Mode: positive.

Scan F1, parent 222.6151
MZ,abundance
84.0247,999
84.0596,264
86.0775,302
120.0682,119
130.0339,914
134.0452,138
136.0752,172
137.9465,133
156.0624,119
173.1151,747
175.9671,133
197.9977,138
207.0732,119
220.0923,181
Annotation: Unknown. Retention 2.2 min.

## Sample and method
Mass spectrometer: maXis
Medium: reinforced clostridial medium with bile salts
Extract: methanol
Strain: Prevotella melaninogenica D18
Run type: medium control
Time: 72 h anaerobic incubation
Method: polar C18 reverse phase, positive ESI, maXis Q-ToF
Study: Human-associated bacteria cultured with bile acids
